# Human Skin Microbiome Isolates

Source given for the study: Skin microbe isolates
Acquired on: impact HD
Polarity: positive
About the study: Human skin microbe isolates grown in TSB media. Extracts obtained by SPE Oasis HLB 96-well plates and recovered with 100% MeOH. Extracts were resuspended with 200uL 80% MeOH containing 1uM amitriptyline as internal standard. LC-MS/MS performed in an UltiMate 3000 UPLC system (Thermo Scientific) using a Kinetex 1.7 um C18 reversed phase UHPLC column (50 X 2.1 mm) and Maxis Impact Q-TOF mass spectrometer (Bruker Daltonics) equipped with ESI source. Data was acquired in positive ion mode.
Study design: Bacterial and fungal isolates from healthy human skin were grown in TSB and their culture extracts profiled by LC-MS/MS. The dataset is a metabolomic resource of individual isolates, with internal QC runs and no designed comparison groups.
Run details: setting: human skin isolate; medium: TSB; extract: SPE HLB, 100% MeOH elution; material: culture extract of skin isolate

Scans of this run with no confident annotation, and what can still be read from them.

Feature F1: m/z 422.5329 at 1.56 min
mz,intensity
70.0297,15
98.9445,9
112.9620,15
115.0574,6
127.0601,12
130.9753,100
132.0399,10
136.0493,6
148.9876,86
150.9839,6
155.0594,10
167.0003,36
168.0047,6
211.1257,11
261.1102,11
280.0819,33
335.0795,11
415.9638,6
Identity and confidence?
Likely inorganic or metal-containing ion. A better scan would help confirm this.

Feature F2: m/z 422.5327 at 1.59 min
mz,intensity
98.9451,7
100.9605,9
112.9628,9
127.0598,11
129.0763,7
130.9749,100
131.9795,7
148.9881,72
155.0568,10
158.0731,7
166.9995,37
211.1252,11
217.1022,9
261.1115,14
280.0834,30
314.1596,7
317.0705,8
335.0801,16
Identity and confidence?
Likely inorganic or metal-containing ion. A better scan would help confirm this.

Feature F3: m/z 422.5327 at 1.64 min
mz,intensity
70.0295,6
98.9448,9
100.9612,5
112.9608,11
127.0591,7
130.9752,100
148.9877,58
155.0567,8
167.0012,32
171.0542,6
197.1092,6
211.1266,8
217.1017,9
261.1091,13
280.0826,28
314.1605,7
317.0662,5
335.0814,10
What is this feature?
Likely inorganic or metal-containing ion. A better scan would help confirm this.

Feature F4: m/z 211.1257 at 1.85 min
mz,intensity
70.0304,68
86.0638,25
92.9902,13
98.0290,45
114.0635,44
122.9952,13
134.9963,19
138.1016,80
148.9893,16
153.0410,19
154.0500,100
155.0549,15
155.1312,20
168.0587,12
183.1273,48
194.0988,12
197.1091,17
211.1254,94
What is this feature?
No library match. No confident formula. Precursor loses NH3 to 194.0988.

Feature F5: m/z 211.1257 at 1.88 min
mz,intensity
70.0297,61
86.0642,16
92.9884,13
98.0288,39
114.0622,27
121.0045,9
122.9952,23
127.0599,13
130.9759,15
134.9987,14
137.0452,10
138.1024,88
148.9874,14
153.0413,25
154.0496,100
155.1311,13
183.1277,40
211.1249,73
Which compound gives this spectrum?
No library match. No confident formula.

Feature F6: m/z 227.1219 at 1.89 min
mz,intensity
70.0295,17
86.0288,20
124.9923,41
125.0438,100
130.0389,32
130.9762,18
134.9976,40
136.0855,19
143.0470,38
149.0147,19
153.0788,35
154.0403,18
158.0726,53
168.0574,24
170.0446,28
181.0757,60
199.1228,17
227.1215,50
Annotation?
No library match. No confident formula.

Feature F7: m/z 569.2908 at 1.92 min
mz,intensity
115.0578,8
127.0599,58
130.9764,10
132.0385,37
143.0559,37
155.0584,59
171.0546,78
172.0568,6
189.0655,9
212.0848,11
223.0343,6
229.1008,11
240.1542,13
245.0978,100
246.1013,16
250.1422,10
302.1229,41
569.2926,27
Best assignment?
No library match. No confident formula.

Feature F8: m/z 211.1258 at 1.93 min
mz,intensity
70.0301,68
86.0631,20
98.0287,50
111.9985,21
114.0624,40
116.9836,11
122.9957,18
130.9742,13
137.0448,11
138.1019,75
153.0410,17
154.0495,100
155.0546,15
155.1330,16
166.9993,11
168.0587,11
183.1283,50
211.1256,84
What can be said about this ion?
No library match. No confident formula.

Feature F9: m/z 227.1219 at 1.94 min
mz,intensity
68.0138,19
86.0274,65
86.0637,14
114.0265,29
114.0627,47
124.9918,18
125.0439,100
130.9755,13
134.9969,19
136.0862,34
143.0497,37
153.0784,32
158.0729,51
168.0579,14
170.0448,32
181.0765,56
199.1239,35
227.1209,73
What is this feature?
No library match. No confident formula.

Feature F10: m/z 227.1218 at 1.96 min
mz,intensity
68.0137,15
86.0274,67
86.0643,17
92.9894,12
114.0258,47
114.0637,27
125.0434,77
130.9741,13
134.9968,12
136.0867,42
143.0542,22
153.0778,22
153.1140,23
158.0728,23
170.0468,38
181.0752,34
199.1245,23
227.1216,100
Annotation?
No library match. No confident formula. Low-mass fragments fit 153.1140 C7H13N4+.

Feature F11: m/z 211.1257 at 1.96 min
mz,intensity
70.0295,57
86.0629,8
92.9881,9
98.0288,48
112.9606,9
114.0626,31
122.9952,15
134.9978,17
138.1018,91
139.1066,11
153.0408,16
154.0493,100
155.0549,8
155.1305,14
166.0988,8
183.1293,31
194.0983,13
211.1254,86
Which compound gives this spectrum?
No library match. No confident formula. Precursor loses NH3 to 194.0983, CO to 183.1293.

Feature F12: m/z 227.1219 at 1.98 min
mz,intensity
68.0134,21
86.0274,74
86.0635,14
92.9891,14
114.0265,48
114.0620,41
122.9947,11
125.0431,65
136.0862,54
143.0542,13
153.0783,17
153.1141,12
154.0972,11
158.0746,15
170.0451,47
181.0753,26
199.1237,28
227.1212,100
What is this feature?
The ion at 114.0620 would be the monomer if this is a proton-bound dimer. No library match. No confident formula. Low-mass fragments fit 68.0134 C3H2NO+.

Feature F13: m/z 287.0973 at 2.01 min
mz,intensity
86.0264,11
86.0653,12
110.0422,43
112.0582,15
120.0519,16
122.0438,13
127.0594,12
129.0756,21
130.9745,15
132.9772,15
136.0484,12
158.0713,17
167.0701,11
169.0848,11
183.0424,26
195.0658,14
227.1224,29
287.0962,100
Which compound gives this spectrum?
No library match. No confident formula. Low-mass fragments fit 158.0713 C9H8N3+.

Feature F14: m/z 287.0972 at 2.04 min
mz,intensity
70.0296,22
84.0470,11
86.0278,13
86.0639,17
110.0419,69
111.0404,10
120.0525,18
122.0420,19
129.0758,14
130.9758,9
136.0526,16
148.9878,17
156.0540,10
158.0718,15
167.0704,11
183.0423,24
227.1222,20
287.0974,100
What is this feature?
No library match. No confident formula. Low-mass fragments fit 158.0718 C9H8N3+.

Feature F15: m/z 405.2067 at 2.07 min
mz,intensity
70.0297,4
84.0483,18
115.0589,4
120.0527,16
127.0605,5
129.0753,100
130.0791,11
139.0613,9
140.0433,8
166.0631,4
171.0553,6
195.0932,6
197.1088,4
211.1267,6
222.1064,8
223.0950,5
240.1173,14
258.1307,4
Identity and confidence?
Likely magnesium adduct ion: MgC14H34N2O8Na+.

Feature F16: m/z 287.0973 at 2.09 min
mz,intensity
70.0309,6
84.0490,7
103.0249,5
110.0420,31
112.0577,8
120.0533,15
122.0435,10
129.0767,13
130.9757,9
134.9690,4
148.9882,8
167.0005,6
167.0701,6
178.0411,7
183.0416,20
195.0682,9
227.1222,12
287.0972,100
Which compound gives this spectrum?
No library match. No confident formula.

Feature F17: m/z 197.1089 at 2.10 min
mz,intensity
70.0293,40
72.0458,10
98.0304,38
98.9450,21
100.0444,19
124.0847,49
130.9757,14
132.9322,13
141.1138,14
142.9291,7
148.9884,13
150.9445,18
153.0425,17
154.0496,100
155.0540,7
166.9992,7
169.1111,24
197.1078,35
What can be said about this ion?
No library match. No confident formula.

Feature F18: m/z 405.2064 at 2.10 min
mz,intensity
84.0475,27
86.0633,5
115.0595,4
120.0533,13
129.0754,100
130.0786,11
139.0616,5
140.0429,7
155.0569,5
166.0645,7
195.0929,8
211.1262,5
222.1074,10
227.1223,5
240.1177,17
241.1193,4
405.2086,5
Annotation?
Likely magnesium adduct ion: MgC14H34N2O8Na+.

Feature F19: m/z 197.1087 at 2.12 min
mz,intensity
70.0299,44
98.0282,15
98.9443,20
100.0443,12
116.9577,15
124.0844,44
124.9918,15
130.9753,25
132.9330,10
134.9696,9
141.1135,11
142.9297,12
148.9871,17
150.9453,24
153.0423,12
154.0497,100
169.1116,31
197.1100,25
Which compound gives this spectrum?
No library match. No confident formula.

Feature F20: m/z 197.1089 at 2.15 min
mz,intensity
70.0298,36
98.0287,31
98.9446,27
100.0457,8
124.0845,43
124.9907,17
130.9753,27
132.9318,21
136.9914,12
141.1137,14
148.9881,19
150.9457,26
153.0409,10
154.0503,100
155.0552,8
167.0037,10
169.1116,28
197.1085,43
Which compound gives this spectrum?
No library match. No confident formula.

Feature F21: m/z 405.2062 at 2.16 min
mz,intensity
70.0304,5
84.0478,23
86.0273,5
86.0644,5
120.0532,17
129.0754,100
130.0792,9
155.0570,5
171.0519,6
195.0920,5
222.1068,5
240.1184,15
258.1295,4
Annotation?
Likely magnesium adduct ion: MgC14H34N2O8Na+.

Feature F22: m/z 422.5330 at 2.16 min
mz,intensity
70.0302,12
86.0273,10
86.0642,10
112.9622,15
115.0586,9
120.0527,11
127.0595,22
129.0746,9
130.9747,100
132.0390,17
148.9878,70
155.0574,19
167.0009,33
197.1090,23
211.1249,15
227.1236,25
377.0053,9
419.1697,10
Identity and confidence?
Likely inorganic or metal-containing ion. A better scan would help confirm this.

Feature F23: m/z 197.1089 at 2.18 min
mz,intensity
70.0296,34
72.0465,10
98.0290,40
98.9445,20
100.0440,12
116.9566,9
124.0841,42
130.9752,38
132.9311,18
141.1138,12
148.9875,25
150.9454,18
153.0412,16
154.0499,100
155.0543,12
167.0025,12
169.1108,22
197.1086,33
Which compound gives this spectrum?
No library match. No confident formula.

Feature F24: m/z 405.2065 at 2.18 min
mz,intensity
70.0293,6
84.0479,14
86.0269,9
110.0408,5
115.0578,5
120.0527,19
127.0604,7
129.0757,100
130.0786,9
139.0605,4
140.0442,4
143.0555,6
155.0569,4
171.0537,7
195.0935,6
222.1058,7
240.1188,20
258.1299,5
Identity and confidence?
Likely magnesium adduct ion: MgC14H34N2O8Na+.

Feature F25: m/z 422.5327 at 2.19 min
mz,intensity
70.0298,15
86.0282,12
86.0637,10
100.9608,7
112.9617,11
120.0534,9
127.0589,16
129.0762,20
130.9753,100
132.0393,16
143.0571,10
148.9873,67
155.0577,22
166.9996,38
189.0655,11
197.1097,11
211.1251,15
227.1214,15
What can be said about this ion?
Likely inorganic or metal-containing ion. A better scan would help confirm this.
